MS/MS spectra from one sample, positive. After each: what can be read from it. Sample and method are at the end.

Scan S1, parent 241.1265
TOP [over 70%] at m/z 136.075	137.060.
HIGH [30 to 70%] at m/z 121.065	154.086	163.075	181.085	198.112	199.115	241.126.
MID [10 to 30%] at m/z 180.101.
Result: Possibly a dimer of the ion at 121.065. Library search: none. No confident formula. Precursor loses C2H2O to 199.115. Low-mass fragments fit 137.060 C8H9O2+, 121.065 C8H9O+. Retention 146 s.

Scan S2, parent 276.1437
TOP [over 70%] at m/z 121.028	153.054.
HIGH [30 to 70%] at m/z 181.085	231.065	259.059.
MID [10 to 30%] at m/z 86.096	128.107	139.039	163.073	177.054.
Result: Ion formula probably C12H22NO6+. Another ion of the same compound would help confirm this. Much of the strong signal is not assigned to this ion. Retention 146 s.

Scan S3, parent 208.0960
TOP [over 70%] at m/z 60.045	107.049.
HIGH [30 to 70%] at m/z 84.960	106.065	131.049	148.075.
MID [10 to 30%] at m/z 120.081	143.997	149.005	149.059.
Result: [M+H]+ of C11H13NO3, probably 3-acetamido-3-phenylpropanoic acid, CC(=O)NC(CC(=O)O)c1ccccc1. Retention 146 s.
Annotated peaks: 60.045: C2H6NO+ (C9H8O2 lost); 106.065: C7H8N+ (C4H6O3 lost); 107.049: C7H7O+ (C4H7NO2 lost); 120.081: C8H10N+ (C3H4O3 lost); 131.049: C9H7O+ (C2H7NO2 lost); 148.075: C9H10NO+ (C2H4O2 lost); 149.059: C9H9O2+ (C2H5NO lost)
Candidates for C11H13NO3 [M+H]+, with the chance of each: 3-acetamido-3-phenylpropanoic acid, CC(=O)NC(CC(=O)O)c1ccccc1: 0.70; not listed: 0.30

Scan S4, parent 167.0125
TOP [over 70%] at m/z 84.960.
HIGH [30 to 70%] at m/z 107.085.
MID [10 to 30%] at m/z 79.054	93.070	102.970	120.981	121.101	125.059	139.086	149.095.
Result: Reads as inorganic or metal-containing ion. A better scan would help confirm this. Retention 149 s.

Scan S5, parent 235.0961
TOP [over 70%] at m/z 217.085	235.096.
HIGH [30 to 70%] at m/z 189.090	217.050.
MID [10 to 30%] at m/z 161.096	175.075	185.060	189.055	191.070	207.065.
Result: C13H15O4+; most likely C13H14O4 as [M+H]+. No structure assigned. Retention 152 s.
Annotated peaks: 161.096: C11H13O+ (C2H2O3 lost); 175.075: C11H11O2+ (C2H4O2 lost); 185.060: C12H9O2+ (CH6O2 lost); 189.055: C11H9O3+ (C2H6O lost); 189.090: C12H13O2+ (CH2O2 lost); 191.070: C11H11O3+ (C2H4O lost); 207.065: C11H11O4+ (C2H4 lost); 217.085: C13H13O3+ (H2O lost); 235.096: C13H15O4+ (precursor)

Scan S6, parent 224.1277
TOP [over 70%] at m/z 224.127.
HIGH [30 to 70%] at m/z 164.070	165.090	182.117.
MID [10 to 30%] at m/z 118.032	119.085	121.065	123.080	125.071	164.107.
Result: Ion formula C12H18NO3+; adduct and structure open. A better scan would help confirm this. Retention 148 s.
Annotated peaks: 119.085: C9H11+ (C3H7NO3 lost); 121.065: C8H9O+ (C4H9NO2 lost); 123.080: C8H11O+ (C4H7NO2 lost); 164.070: C9H10NO2+ (C3H8O lost); 164.107: C10H14NO+ (C2H4O2 lost); 165.090: C10H13O2+ (C2H5NO lost); 182.117: C10H16NO2+ (C2H2O lost); 224.127: C12H18NO3+ (precursor)

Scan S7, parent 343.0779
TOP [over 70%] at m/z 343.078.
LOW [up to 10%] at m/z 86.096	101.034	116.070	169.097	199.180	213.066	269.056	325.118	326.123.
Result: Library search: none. No confident formula. Low-mass fragments fit 169.097 C8H13N2O2+, 116.070 C5H10NO2+, 101.034 C3H5N2O2+, 86.096 C5H12N+. Retention 162 s.

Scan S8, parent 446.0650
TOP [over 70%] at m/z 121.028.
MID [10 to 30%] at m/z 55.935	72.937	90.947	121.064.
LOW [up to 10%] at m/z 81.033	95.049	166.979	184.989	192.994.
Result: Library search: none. Ranked ion formulas (unconfirmed): C19H16N3O8S+ (78% of fragment height). Low-mass fragments fit 121.064 C8H9O+, 95.049 C6H7O+, 81.033 C5H5O+. Retention 139 s.

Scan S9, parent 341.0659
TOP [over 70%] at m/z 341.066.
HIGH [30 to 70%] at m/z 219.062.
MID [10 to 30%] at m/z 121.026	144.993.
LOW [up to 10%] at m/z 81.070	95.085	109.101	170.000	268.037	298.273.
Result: C13H18NaO7S+; most likely C13H18O7S as [M+Na]+. No structure assigned. Retention 143 s.
Annotated peaks: 81.070: C6H9+; 95.085: C7H11+; 109.101: C8H13+; 121.026: C5H6NaO2+; 144.993: C3H6NaO3S+ (C10H12O4 lost); 219.062: C10H12NaO4+ (C3H6O3S lost); 268.037: C10H13NaO5S+•; 341.066: C13H18NaO7S+ (precursor)

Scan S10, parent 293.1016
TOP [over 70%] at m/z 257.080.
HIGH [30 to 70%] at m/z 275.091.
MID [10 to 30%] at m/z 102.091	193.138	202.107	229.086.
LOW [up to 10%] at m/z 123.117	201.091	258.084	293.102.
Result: [M+H]+ of C15H16O6, probably Altenuene, COc1cc(O)c2c(c1)C1=CC(O)C(O)CC1(C)OC2=O. Retention 155 s.
Annotated peaks: 201.091: C13H13O2+ (C2H4O4 lost); 229.086: C14H13O3+ (CH2O2 + H2O lost); 257.080: C15H13O4+ (2 H2O lost); 275.091: C15H15O5+ (H2O lost); 293.102: C15H17O6+ (precursor)
Candidates for C15H16O6 [M+H]+, with the chance of each: Altenuene, COc1cc(O)c2c(c1)C1=CC(O)C(O)CC1(C)OC2=O: 0.89; not listed: 0.11

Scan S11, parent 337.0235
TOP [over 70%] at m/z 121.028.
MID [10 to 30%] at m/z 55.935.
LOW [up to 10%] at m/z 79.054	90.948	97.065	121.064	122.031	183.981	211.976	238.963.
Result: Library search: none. Ranked ion formulas (unconfirmed): C12H9N4O6S+ (76% of fragment height). Low-mass fragments fit 97.065 C6H9O+. Retention 140 s.

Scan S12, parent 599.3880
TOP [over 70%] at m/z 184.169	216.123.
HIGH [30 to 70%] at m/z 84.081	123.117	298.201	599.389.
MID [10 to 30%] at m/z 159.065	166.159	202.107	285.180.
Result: Ion formula probably C31H55N2O9+. Retention 160 s.
Annotated peaks: 84.081: C5H10N+; 123.117: C9H15+; 159.065: C7H11O4+; 166.159: C11H20N+; 184.169: C11H22NO+; 202.107: C9H16NO4+; 216.123: C10H18NO4+; 285.180: C14H25N2O4+; 298.201: C16H28NO4+; 599.389: C31H55N2O9+ (precursor)

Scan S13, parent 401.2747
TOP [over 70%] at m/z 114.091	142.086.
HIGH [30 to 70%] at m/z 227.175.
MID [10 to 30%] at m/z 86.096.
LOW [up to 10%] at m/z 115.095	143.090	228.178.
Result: Ion formula probably C19H37N4O5+. Another ion of the same compound would help confirm this. Retention 153 s.
Annotated peaks: 86.096: C5H12N+; 114.091: C6H12NO+; 142.086: C7H12NO2+; 227.175: C12H23N2O2+ (C7H14N2O3 lost)

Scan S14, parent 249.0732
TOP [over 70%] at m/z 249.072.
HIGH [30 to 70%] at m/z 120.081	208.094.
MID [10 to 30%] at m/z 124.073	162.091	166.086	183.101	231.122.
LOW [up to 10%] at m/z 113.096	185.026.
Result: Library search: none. No confident formula. Low-mass fragments fit 113.096 C7H13O+. Retention 171 s.

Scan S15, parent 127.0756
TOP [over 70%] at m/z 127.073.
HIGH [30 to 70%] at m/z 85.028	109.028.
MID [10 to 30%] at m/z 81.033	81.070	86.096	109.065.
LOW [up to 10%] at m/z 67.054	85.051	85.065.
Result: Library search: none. No confident formula. Precursor loses H2O to 109.065, C3H6 to 85.028, CH2O2 to 81.070, C2H6O to 81.033. Low-mass fragments fit 109.065 C7H9O+, 85.065 C5H9O+, 85.028 C4H5O2+, 81.070 C6H9+, 81.033 C5H5O+, 67.054 C5H7+. Retention 147 s.

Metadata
Source: Alternaria
Mass spectrometer: Q Exactive
Run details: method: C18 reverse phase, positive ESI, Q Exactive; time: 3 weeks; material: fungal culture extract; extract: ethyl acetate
Data set: Chemical and Genetic Fungal Diversity
